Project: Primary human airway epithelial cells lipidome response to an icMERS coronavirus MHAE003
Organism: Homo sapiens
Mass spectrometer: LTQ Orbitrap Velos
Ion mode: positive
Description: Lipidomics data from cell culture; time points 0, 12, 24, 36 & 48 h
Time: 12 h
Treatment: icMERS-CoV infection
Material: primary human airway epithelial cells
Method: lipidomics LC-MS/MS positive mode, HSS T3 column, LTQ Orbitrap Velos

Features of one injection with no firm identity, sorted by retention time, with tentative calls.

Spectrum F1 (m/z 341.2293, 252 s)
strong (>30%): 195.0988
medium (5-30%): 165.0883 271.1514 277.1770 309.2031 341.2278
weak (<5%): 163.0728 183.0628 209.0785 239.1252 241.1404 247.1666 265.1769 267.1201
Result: Candidate ion formulas, none certain: C17H34NaO5+ 0.16.

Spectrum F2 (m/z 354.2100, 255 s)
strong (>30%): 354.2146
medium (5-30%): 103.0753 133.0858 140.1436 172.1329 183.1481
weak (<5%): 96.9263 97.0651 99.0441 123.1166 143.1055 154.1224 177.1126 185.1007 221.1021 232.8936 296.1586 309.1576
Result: By mass alone: 140.1436 C9H18N+, 123.1166 C9H15+, 103.0753 C5H11O2+, 99.0441 C5H7O2+, 97.0651 C6H9O+. Candidate ion formulas, none certain: C19H32NO3S+ 0.17; C15H32NO8+ 0.12.

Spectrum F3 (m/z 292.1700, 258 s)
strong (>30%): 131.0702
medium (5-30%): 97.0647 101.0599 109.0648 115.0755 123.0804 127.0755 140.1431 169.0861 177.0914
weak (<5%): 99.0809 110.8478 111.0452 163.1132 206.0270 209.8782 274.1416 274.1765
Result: By mass alone: 140.1431 C9H18N+, 127.0755 C7H11O2+, 115.0755 C6H11O2+, 109.0648 C7H9O+, 101.0599 C5H9O2+.

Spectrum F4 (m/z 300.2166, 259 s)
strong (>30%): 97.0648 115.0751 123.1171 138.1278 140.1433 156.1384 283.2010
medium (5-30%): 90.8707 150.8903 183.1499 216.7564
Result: Ion formula probably C16H30NO4+. Estimated probability 0.86.
Annotated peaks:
97.0648 = C6H9O+
115.0751 = C6H11O2+ (loss of C10H19NO2)
123.1171 = C9H15+ (loss of C7H15NO4)
138.1278 = C9H16N+ (loss of C7H14O4)
140.1433 = C9H18N+ (loss of C7H12O4)
156.1384 = C9H18NO+ (loss of C7H12O3)

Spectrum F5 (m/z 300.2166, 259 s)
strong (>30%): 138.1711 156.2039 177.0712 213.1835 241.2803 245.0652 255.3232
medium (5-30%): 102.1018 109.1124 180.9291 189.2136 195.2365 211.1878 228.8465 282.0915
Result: Ion formula probably C16H30NO4+. This scan alone may not settle the call. Some main peaks are unassigned, so the spectrum may be mixed.

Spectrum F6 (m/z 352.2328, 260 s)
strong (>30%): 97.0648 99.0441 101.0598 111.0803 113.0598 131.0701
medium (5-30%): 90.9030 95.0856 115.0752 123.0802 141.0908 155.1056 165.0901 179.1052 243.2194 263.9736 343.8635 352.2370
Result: Ion C16H34NO7+, likely [M+NH4]+ of C16H30O7; structure open. Estimated probability 0.86.
Annotated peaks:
95.0856 = C7H11+
97.0648 = C6H9O+
99.0441 = C5H7O2+
101.0598 = C5H9O2+
111.0803 = C7H11O+
113.0598 = C6H9O2+
115.0752 = C6H11O2+
123.0802 = C8H11O+
131.0701 = C6H11O3+
141.0908 = C8H13O2+
352.2370 = C16H34NO7+ precursor

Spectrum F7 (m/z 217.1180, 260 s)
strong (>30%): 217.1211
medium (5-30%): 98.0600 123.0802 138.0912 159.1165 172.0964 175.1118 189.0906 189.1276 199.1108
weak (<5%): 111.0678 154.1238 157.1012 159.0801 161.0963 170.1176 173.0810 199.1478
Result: Losses from the precursor: CH3NO to 172.0964. By mass alone: 170.1176 C9H16NO2+, 98.0600 C5H8NO+.

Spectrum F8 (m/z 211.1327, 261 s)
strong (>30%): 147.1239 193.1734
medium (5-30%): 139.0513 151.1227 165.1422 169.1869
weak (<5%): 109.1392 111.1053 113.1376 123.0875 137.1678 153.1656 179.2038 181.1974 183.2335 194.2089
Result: Composition C12H19O3+; not identified further. This scan alone may not settle the call. Some main peaks are unassigned, so the spectrum may be mixed.

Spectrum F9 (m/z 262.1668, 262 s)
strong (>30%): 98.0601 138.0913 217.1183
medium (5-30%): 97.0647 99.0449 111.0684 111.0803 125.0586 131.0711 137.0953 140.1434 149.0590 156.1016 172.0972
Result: By mass alone: 172.0972 C8H14NO3+, 140.1434 C9H18N+, 131.0711 C6H11O3+, 99.0449 C5H7O2+, 98.0601 C5H8NO+.

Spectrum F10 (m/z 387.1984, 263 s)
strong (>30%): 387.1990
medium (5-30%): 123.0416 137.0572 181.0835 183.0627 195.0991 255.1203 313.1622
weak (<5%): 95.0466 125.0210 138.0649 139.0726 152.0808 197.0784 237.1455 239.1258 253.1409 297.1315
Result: Ion C17H32NaO8+, likely [M+Na]+ of C17H32O8; structure open. Estimated probability 0.86.
Annotated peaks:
123.0416 = C5H8NaO2+
137.0572 = C6H10NaO2+
139.0726 = C6H12NaO2+
181.0835 = C8H14NaO3+
183.0627 = C7H12NaO4+
195.0991 = C9H16NaO3+ (loss of C8H16O5)
197.0784 = C8H14NaO4+ (loss of C9H18O4)
239.1258 = C11H20NaO4+ (loss of C6H12O4)
253.1409 = C12H22NaO4+ (loss of C5H10O4)
255.1203 = C11H20NaO5+ (loss of C6H12O3)
313.1622 = C14H26NaO6+ (loss of C3H6O2)
387.1990 = C17H32NaO8+ precursor

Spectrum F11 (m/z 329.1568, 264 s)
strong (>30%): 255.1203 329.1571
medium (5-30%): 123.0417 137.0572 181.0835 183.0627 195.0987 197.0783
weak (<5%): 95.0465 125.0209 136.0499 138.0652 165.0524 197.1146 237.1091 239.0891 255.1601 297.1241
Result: Candidate ion formulas, none certain: C14H26NaO7+ 0.10.

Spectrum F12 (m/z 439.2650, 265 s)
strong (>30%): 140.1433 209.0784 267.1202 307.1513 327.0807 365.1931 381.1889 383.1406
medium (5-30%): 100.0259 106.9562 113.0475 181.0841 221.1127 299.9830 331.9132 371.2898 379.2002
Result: By mass alone: 140.1433 C9H18N+.

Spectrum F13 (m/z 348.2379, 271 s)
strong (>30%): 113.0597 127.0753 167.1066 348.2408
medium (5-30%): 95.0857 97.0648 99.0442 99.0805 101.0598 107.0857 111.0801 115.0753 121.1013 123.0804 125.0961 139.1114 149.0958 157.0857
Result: Ion formula probably C17H34NO6+. Estimated probability 0.78.
Annotated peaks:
95.0857 = C7H11+
97.0648 = C6H9O+
99.0442 = C5H7O2+
99.0805 = C6H11O+
101.0598 = C5H9O2+
107.0857 = C8H11+
111.0801 = C7H11O+
113.0597 = C6H9O2+
115.0753 = C6H11O2+
121.1013 = C9H13+
123.0804 = C8H11O+
125.0961 = C8H13O+
127.0753 = C7H11O2+
139.1114 = C9H15O+
149.0958 = C10H13O+ (loss of C7H21NO5)
157.0857 = C8H13O3+ (loss of C9H21NO3)
167.1066 = C10H15O2+ (loss of C7H19NO4)
348.2408 = C17H34NO6+ precursor

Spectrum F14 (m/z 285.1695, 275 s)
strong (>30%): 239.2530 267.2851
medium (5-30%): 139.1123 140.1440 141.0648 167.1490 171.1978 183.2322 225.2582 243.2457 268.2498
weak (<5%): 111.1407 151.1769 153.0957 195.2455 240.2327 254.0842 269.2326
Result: Ion formula probably C15H25O5+. Another ion of the same compound would help confirm this. Some main peaks are unassigned, so the spectrum may be mixed.

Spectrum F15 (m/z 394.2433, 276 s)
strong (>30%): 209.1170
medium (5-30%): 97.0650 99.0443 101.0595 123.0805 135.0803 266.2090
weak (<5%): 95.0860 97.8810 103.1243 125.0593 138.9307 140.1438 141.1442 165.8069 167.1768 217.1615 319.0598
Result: Candidate ion formulas, none certain: C18H36NO8+ 0.68. The first would be C18H32O8 as [M+NH4]+. Assuming C18H36NO8+: fragments: 209.1170 C12H17O3+, 135.0803 C9H11O+, 125.0593 C7H9O2+, 123.0805 C8H11O+, 101.0595 C5H9O2+, 99.0443 C5H7O2+, 97.0650 C6H9O+.

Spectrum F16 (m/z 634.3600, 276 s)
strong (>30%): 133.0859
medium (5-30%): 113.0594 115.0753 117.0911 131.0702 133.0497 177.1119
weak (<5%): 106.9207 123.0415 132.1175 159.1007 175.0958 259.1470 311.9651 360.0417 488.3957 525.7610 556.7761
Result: Ion C27H56NO15+, likely [M+NH4]+ of C27H52O15; structure open. Estimated probability 0.85.
Annotated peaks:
113.0594 = C6H9O2+
115.0753 = C6H11O2+
117.0911 = C6H13O2+
131.0702 = C6H11O3+
133.0497 = C5H9O4+
133.0859 = C6H13O3+
159.1007 = C8H15O3+
177.1119 = C8H17O4+
Candidates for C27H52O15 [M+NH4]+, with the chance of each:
C=COCCOCCOCCOCCOCCOCCOCCOCCOCCOCCOCCOCCOC(=O)O (in silico): 9%
CC(=O)OCCOCCOCCOCCOCCOCCOCCOCCOCCOCCOCCOCCC(=O)O: 3%
C=COC(=O)OCCOCCOCCOCCOCCOCCOCCOCCOCCOCCOCCOCCO (in silico): 3%
something else: 85%

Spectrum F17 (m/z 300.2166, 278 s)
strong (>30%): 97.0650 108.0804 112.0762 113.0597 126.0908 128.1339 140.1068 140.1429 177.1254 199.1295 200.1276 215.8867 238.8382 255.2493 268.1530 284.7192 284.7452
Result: Ion formula probably C16H30NO4+. Estimated probability 0.61.
Annotated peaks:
97.0650 = C6H9O+
108.0804 = C7H10N+ (loss of C9H20O4)
112.0762 = C6H10NO+ (loss of C10H20O3)
113.0597 = C6H9O2+ (loss of C10H21NO2)
126.0908 = C7H12NO+ (loss of C9H18O3)
140.1068 = C8H14NO+ (loss of C8H16O3)
140.1429 = C9H18N+ (loss of C7H12O4)
200.1276 = C10H18NO3+ (loss of C6H12O)

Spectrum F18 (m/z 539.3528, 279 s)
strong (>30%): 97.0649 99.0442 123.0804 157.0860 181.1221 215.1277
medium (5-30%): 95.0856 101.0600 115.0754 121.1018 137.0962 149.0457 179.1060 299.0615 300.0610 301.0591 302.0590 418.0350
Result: By mass alone: 157.0860 C8H13O3+, 137.0962 C9H13O+, 123.0804 C8H11O+, 121.1018 C9H13+, 115.0754 C6H11O2+, 101.0600 C5H9O2+, 99.0442 C5H7O2+, 97.0649 C6H9O+, 95.0856 C7H11+. Candidate ion formulas, none certain: C25H51N2O10+ 0.48.

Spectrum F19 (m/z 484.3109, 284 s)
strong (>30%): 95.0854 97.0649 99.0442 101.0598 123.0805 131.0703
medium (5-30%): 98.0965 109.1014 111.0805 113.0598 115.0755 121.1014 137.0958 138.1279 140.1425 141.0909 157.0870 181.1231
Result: Ion formula probably C22H46NO10+. Estimated probability 0.73.
Annotated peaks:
95.0854 = C7H11+
97.0649 = C6H9O+
99.0442 = C5H7O2+
101.0598 = C5H9O2+
109.1014 = C8H13+
111.0805 = C7H11O+
113.0598 = C6H9O2+
115.0755 = C6H11O2+
121.1014 = C9H13+
123.0805 = C8H11O+
131.0703 = C6H11O3+
137.0958 = C9H13O+
141.0909 = C8H13O2+
181.1231 = C11H17O2+

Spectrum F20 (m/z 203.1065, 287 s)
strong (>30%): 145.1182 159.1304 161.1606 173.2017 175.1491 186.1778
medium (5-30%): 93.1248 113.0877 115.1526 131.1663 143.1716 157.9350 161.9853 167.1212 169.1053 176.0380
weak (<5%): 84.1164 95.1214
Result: Composition C13H15O2+; not identified further. This scan alone may not settle the call. Some main peaks are unassigned, so the spectrum may be mixed.

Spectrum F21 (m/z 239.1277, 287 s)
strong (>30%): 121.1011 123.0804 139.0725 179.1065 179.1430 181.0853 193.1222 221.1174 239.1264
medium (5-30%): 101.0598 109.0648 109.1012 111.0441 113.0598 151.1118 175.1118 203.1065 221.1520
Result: Composition C13H19O4+; not identified further. Estimated probability 0.99.
Annotated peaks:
101.0598 = C5H9O2+ (loss of C8H10O2)
109.0648 = C7H9O+ (loss of C6H10O3)
109.1012 = C8H13+ (loss of C5H6O4)
111.0441 = C6H7O2+ (loss of C7H12O2)
113.0598 = C6H9O2+ (loss of C7H10O2)
121.1011 = C9H13+ (loss of C4H6O4)
123.0804 = C8H11O+ (loss of C5H8O3)
151.1118 = C10H15O+ (loss of C3H4O3)
175.1118 = C12H15O+ (loss of CH2O2 + H2O)
179.1065 = C11H15O2+ (loss of C2H4O2)
181.0853 = C10H13O3+ (loss of C3H6O)
193.1222 = C12H17O2+ (loss of CH2O2)
203.1065 = C13H15O2+ (loss of 2 H2O)
221.1174 = C13H17O3+ (loss of H2O)
239.1264 = C13H19O4+ precursor

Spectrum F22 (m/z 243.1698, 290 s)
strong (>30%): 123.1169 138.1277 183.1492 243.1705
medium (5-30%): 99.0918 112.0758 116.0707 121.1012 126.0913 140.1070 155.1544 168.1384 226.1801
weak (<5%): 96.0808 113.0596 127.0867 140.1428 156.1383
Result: Ion C12H23N2O3+, likely [M+H]+ of C12H22N2O3; structure open. Estimated probability 0.87.
Annotated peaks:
99.0918 = C5H11N2+ (loss of C7H12O3)
112.0758 = C6H10NO+ (loss of C6H13NO2)
116.0707 = C5H10NO2+ (loss of C7H13NO)
121.1012 = C9H13+ (loss of C3H10N2O3)
123.1169 = C9H15+ (loss of C3H8N2O3)
126.0913 = C7H12NO+ (loss of C5H11NO2)
127.0867 = C6H11N2O+ (loss of C6H12O2)
138.1277 = C9H16N+ (loss of C3H7NO3)
140.1070 = C8H14NO+ (loss of C4H9NO2)
140.1428 = C9H18N+ (loss of C3H5NO3)
155.1544 = C9H19N2+ (loss of C3H4O3)
156.1383 = C9H18NO+ (loss of C3H5NO2)
168.1384 = C10H18NO+ (loss of C2H5NO2)
183.1492 = C10H19N2O+ (loss of C2H4O2)
243.1705 = C12H23N2O3+ precursor

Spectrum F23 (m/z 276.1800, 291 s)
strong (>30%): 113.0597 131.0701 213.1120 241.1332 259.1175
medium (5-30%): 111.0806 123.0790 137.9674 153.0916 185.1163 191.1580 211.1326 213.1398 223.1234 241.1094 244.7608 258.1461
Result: Ion formula probably C13H26NO5+. Another ion of the same compound would help confirm this. Estimated probability 0.76.
Annotated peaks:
111.0806 = C7H11O+ (loss of C6H15NO4)
113.0597 = C6H9O2+ (loss of C7H17NO3)
131.0701 = C6H11O3+ (loss of C7H15NO2)
211.1326 = C12H19O3+ (loss of CH7NO2)
213.1120 = C11H17O4+ (loss of C2H9NO)

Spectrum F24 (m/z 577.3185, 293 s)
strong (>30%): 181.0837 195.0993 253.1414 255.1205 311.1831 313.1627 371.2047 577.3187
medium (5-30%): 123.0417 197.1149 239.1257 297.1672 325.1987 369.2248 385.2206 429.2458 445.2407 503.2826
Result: Candidate ion formulas, none certain: C26H50NaO12+ 0.30.

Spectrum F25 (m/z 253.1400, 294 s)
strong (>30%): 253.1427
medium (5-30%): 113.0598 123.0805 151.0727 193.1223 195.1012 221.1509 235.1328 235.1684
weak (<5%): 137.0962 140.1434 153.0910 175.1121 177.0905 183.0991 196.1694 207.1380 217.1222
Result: By mass alone: 113.0598 C6H9O2+.
